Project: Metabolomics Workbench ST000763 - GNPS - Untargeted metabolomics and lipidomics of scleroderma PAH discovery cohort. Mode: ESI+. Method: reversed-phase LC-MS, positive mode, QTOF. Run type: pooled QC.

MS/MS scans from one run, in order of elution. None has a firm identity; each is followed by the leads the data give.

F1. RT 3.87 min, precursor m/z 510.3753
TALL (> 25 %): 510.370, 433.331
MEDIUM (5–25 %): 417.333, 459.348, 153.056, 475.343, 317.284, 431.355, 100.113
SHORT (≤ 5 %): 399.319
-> By mass alone: 153.056 C8H9O3+, 100.113 C6H14N+.

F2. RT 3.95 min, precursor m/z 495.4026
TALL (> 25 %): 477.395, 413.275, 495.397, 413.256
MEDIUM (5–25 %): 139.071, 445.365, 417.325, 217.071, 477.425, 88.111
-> Mass differences fit H2O to 477.395.

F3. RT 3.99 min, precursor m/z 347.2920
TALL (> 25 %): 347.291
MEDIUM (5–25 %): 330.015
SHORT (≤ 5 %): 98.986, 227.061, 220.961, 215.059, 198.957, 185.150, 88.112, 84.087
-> Ion formula probably C21H40NaO2+. This ion alone may not settle the call.

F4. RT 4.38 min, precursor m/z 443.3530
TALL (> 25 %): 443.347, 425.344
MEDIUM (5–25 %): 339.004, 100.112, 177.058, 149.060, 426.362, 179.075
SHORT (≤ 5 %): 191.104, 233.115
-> Mass differences fit H2O to 425.344. By mass alone: 100.112 C6H14N+.

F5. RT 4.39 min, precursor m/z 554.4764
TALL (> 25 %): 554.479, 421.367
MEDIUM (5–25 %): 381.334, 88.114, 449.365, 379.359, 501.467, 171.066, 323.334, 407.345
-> No annotation.

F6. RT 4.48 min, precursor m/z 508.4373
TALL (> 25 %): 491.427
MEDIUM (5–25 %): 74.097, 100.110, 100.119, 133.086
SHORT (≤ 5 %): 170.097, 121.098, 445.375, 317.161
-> By mass alone: 133.086 C6H13O3+, 74.097 C4H12N+.

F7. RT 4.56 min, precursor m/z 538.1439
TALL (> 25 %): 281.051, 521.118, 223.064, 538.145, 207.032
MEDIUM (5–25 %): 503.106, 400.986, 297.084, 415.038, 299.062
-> Likely siloxane background ion. (p = 0.95)

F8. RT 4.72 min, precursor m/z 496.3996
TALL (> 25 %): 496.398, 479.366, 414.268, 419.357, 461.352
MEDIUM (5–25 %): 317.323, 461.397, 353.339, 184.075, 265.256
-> Unassigned.

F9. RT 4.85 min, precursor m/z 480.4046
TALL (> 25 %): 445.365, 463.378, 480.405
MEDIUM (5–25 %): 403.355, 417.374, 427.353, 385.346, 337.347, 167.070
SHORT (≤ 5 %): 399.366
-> Composition C29H54NO4+; not identified further. This scan alone may not settle the call.

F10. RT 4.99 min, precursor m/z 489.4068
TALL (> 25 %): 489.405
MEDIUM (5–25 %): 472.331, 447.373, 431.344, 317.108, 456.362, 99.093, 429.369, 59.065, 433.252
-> By mass alone: 99.093 C5H11N2+.

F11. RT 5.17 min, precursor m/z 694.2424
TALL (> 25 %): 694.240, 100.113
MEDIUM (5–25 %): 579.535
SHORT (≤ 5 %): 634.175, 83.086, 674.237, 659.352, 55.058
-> By mass alone: 100.113 C6H14N+, 83.086 C6H11+.

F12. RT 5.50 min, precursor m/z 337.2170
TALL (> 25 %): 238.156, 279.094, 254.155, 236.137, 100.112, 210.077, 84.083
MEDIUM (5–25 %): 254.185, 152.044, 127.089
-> By mass alone: 100.112 C6H14N+.

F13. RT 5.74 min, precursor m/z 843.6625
TALL (> 25 %): 756.553 [C42H79NO8P+ loss of C5H13N]
MEDIUM (5–25 %): 184.073 [C5H15NO4P+]
SHORT (≤ 5 %): 703.556, 785.600, 566.519
-> C47H92N2O8P+; most likely C47H88NO8P as [M+NH4]+. No structure assigned. (p = 0.81)

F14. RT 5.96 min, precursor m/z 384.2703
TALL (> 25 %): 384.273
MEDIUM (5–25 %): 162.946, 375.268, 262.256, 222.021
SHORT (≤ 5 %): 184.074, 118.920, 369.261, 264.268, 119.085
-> By mass alone: 119.085 C9H11+.

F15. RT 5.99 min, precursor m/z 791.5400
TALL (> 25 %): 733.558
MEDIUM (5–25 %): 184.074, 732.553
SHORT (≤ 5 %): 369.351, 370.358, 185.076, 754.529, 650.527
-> Ion formula probably C43H78NNaO8P+. What was isolated is the M+1 isotope of that ion.
